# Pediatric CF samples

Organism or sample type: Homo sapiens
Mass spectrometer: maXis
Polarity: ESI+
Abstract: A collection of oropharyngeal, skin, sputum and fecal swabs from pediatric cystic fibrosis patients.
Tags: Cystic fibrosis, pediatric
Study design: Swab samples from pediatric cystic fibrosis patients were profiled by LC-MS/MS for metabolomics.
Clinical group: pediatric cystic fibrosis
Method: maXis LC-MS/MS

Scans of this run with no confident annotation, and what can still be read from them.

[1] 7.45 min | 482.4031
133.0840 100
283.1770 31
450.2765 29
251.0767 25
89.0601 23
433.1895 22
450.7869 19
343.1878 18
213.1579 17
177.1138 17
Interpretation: Ion formula C25H56NO7+; adduct and structure open. This scan alone may not settle the call. Much of the strong signal is not assigned to this ion.

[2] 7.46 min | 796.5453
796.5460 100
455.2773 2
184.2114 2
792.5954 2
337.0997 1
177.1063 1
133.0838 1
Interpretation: Ion formula probably C44H79NO9P+. This scan alone may not settle the call.

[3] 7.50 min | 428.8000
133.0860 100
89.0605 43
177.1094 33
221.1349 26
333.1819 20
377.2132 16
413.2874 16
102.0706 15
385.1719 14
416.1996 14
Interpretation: By mass alone: 133.0860 C6H13O3+. Often a marker: 133.0860 (polyethylene glycol unit); isomers are possible. Formula: undetermined. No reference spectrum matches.

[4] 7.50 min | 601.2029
601.2021 100 precursor
381.0916 22 C19H18NaO7+
233.0770 21 C11H14NaO4+
382.0969 5
365.1325 3 C29H17+
234.0797 3
479.1653 3 C25H28NaO8+
261.1104 1 C15H17O4+
163.0745 1 C10H11O2+
133.0853 1 C6H13O3+
Interpretation: Ion C32H34NaO10+, likely [M+Na]+ of C32H34O10; structure open. This ion alone may not settle the call. (p = 0.83)

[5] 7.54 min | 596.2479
149.0591 100 C9H9O2+
163.0751 76 C10H11O2+
105.0332 28 C7H5O+
193.0849 15 C11H13O3+
150.0640 9
164.0771 7
399.1412 5 C22H23O7+
133.0865 5 C6H13O3+
233.0784 3
593.3913 3
Interpretation: Ion C32H38NO10+, likely [M+NH4]+ of C32H34O10; structure open. (p = 0.90)

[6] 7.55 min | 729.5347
133.0849 100 C6H13O3+
177.1118 49 C8H17O4+
89.0609 29
183.2081 26
663.4656 25 C35H67O11+
726.4626 21
117.0879 19
227.2351 17 C15H31O+
221.1366 16 C10H21O5+
131.0714 15
Interpretation: Ion C37H77O13+, likely [M+H]+ of C37H76O13; structure open. This scan alone may not settle the call. (p = 0.70)

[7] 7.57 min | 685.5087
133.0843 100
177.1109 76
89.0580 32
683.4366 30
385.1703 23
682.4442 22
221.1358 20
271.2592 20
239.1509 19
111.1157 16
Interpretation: Ion formula probably C35H73O12+. This scan alone may not settle the call. Much of the strong signal is not assigned to this ion.

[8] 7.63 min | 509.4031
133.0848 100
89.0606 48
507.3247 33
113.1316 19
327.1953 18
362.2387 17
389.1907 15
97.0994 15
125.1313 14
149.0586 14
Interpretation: Ion formula probably C27H57O8+.

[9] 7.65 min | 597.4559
149.0601 100 C9H9O2+
133.0861 90 C6H13O3+
89.0589 63 C4H9O2+
163.0744 46 C10H11O2+
381.0913 42
233.0764 35
105.0321 31
177.1098 18
531.3763 13
479.1649 13
Interpretation: Ion formula probably C31H65O10+. This scan alone may not settle the call. (p = 0.76)

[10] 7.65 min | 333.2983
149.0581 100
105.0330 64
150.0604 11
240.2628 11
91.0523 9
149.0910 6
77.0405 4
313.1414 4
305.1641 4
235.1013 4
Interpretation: Ion formula probably C19H41O4+. This scan alone may not settle the call. Much of the strong signal is not assigned to this ion.

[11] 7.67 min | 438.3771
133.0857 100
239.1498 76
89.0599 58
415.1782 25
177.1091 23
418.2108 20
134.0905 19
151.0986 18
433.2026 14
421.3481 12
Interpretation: Ion formula probably C23H52NO6+. This scan alone may not settle the call.

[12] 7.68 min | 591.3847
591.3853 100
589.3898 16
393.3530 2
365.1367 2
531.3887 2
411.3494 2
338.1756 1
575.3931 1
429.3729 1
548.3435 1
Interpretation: Ion formula probably C29H60KO9+. This ion alone may not settle the call.

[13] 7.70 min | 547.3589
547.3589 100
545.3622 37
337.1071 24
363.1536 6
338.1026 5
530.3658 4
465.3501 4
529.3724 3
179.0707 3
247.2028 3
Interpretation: Formula: undetermined. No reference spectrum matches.

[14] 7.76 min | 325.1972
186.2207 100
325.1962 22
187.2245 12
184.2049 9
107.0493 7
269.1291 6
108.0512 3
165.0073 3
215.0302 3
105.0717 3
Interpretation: Ion formula probably C16H30NaO5+. This ion alone may not settle the call. Much of the strong signal is not assigned to this ion.

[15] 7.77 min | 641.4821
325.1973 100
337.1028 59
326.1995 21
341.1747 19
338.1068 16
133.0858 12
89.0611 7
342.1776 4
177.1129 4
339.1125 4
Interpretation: Ion formula probably C33H69O11+. This scan alone may not settle the call.
